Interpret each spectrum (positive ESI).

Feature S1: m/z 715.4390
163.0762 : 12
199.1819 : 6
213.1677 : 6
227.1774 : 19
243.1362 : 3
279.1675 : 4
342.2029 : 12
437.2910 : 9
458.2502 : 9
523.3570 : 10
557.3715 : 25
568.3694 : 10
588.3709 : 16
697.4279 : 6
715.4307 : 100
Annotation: Losses from the precursor: H2O to 697.4279. Ranked ion formulas (unconfirmed): C36H63N2O12+ (94% of fragment height). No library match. It comes off at 6.6 min.

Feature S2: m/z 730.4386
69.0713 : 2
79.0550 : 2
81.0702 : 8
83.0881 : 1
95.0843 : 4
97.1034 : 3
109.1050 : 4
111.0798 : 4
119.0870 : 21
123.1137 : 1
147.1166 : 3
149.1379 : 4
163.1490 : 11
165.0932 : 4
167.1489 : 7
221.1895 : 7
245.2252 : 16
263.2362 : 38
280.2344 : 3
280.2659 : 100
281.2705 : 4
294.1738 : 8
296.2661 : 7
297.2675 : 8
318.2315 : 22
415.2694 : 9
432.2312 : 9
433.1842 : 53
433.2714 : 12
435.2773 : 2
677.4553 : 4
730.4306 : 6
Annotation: Small ions: 163.1490 C12H19+, 81.0702 C6H9+. No confident formula. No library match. It comes off at 6.8 min.

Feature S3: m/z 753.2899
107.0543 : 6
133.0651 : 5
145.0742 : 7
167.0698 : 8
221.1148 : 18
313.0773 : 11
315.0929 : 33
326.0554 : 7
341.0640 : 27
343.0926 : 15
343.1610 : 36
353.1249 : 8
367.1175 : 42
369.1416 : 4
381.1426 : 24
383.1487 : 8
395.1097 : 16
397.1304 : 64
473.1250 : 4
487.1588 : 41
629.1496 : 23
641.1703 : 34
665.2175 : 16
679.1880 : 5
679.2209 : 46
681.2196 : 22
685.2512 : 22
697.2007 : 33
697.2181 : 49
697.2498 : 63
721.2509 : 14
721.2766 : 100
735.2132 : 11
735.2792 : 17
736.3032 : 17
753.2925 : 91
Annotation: Losses from the precursor: H2O to 735.2792. Ranked ion formulas (unconfirmed): C38H45N2O14+ (81% of fragment height). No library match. It comes off at 6.5 min.

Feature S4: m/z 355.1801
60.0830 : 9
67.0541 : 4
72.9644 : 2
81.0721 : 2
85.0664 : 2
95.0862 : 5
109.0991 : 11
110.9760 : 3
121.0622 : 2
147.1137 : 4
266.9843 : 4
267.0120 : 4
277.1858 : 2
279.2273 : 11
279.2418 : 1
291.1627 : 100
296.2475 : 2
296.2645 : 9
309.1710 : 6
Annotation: Losses from the precursor: CH2O2 + H2O to 291.1627. Small ions: 95.0862 C7H11+. No confident formula. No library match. It comes off at 6.8 min.

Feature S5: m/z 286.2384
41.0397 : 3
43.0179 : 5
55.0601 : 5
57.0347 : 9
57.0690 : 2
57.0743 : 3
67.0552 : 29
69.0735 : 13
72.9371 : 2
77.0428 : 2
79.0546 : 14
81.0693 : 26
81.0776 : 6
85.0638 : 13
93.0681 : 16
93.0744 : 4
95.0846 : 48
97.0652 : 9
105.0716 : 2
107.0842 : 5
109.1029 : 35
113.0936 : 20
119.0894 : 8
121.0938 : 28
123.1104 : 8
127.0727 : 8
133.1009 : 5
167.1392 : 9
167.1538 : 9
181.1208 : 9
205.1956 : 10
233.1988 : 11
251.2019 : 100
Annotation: Ion formula probably C16H32NO3+. It comes off at 6.7 min.
Peaks:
  251.2019 C16H27O2+ loss of H2O + NH3
  205.1956 C15H25+ loss of CH7NO3
  133.1009 C10H13+
  109.1029 C8H13+
  107.0842 C8H11+
  97.0652 C6H9O+
  95.0846 C7H11+
  85.0638 C5H9O+
  81.0693 C6H9+
  79.0546 C6H7+
  67.0552 C5H7+
  57.0347 C3H5O+
  43.0179 C2H3O+

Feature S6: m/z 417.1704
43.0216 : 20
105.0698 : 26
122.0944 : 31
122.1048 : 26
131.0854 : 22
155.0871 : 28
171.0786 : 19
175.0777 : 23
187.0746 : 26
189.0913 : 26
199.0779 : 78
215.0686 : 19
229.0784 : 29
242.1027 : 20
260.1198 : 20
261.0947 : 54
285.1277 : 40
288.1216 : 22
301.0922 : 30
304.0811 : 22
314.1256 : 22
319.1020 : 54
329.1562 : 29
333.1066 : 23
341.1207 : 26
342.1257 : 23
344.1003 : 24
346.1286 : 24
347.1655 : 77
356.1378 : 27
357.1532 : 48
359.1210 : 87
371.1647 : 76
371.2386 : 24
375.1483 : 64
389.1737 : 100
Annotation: Losses from the precursor: CO to 389.1737, CH2O2 to 371.1647, C5H8O4 to 285.1277. No confident formula. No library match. It comes off at 6.9 min.

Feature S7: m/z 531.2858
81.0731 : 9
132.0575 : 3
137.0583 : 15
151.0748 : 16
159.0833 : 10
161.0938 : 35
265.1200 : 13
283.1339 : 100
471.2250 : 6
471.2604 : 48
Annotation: Ion formula probably C32H39N2O5+. It comes off at 6.6 min.
Candidates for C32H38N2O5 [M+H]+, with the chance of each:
  Cortivazol, CC(=O)OCC(=O)C1(O)C(C)CC2C3C=C(C)C4=Cc5c(cnn5-c5ccccc5)CC4(C)C3C(O)CC21C (49%)
  not listed (51%)
Peaks:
  471.2250 C29H31N2O4+ loss of C3H8O
  283.1339 C18H19O3+
  265.1200 C13H17N2O4+
  161.0938 C6H13N2O3+
  151.0748 C9H11O2+

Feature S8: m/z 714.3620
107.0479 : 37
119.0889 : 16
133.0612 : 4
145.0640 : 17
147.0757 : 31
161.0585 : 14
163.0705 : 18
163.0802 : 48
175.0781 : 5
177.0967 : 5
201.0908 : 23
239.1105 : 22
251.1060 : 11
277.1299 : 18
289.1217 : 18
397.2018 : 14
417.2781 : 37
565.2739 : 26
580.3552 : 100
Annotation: Small ions: 147.0757 C5H11N2O3+. Ranked ion formulas (unconfirmed): C30H52N9O9S+ (100% of fragment height). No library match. It comes off at 6.7 min.

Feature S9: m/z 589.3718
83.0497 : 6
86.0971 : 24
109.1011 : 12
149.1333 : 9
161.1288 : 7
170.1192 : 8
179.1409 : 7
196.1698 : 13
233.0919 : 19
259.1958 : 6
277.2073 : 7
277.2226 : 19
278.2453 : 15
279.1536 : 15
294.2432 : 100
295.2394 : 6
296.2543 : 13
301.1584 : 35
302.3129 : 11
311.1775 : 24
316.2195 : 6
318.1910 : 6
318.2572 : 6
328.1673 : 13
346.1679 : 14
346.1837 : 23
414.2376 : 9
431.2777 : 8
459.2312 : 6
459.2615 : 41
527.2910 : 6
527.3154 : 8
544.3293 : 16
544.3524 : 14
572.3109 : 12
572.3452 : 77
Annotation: Ion formula probably C30H49N6O6+. Class: Carboxylic acids and derivatives. It comes off at 6.6 min.
Peaks:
  572.3452 C30H46N5O6+ loss of NH3
  544.3524 C29H46N5O5+ loss of CH3NO
  346.1679 C19H24NO5+
  328.1673 C18H22N3O3+
  318.2572 C19H32N3O+
  301.1584 C22H21O+
  295.2394 C17H31N2O2+
  294.2432 C18H32NO2+
  279.1536 C11H23N2O6+
  278.2453 C13H32N3O3+
  277.2226 C12H29N4O3+
  233.0919 C12H13N2O3+
  196.1698 C12H22NO+
  179.1409 C7H19N2O3+
  170.1192 C9H16NO2+
  161.1288 C7H17N2O2+
  149.1333 C11H17+
  109.1011 C8H13+
  86.0971 C5H12N+
  83.0497 C5H7O+

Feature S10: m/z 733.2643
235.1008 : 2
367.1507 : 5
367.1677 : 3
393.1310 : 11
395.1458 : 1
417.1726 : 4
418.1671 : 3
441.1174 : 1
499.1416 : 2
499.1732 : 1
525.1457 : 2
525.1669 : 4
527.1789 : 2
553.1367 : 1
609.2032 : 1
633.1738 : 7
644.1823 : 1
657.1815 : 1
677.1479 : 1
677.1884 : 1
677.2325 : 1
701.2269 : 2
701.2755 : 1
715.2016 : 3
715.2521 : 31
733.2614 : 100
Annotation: Losses from the precursor: H2O to 715.2521. Ranked ion formulas (unconfirmed): C38H41N2O13+ (89% of fragment height). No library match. It comes off at 6.9 min.

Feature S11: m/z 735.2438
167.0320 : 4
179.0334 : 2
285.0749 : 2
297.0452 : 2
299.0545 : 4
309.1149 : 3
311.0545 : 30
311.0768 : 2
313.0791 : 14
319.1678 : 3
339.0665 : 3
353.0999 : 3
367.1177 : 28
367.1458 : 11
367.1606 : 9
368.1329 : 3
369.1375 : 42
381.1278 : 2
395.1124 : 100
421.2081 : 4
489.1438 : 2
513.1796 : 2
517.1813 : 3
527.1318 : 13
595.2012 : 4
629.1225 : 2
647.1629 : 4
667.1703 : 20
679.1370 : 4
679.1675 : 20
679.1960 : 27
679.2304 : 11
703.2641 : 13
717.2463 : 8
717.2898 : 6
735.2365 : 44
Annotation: Ranked ion formulas (unconfirmed): C30H43N2O19+ (82% of fragment height). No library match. It comes off at 6.6 min.

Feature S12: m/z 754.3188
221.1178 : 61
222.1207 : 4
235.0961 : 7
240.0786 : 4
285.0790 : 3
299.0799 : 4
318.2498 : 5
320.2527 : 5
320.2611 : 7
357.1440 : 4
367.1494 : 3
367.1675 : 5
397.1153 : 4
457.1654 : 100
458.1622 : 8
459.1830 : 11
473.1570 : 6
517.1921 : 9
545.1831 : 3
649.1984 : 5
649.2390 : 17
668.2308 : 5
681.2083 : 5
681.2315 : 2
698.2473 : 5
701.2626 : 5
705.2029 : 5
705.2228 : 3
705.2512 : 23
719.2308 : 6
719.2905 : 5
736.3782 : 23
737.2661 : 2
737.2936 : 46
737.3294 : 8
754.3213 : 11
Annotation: Losses from the precursor: NH3 to 737.2936. Ranked ion formulas (unconfirmed): C38H48N3O13+ (80% of fragment height). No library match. It comes off at 6.9 min.

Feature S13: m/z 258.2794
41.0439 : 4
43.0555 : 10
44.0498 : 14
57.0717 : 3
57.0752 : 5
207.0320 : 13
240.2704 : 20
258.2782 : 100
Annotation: Ion formula probably C16H36NO+. It comes off at 6.7 min.
Peaks:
  258.2782 C16H36NO+ (precursor)
  240.2704 C16H34N+ loss of H2O
  44.0498 C2H6N+
  43.0555 C3H7+

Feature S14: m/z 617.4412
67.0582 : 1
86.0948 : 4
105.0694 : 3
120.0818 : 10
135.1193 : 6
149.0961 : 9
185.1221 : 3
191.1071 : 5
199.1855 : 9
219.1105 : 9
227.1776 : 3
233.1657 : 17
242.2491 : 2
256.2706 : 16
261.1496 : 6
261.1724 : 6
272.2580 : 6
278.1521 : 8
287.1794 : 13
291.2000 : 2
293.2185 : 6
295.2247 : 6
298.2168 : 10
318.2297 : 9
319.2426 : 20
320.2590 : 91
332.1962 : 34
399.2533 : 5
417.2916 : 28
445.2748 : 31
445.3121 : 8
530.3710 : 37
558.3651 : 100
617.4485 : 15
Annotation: Losses from the precursor: C3H9N to 558.3651. Small ions: 120.0818 C8H10N+. No confident formula. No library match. It comes off at 6.7 min.

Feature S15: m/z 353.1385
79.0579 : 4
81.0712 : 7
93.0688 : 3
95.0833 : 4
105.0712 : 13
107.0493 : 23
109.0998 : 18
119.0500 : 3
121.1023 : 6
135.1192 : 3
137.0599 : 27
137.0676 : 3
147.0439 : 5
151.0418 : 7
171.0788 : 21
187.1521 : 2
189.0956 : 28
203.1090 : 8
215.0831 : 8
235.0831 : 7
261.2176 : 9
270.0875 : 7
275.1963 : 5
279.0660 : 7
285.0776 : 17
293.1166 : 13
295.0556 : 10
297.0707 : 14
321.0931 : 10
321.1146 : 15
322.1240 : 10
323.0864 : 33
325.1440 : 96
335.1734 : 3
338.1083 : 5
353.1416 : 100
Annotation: Ion formula probably C21H21O5+. May be an in-source fragment. It comes off at 6.9 min.
Peaks:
  353.1416 C21H21O5+ (precursor)
  325.1440 C20H21O4+ loss of CO
  321.1146 C20H17O4+ loss of CH4O
  293.1166 C19H17O3+ loss of C2H4O2
  285.0776 C16H13O5+ loss of C5H8
  279.0660 C17H11O4+ loss of C4H10O
  203.1090 C13H15O2+
  147.0439 C9H7O2+
  137.0599 C8H9O2+
  121.1023 C9H13+
  107.0493 C7H7O+
  105.0712 C8H9+
  81.0712 C6H9+

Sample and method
Source given for the study: unidentified soil organisms
MS platform: TripleTOF 5600
Sample metadata: method: positive mode, TripleTOF 5600; material: soil
Project: Nitrogen deposition soil samples
Tags: untargeted soil metabolomics
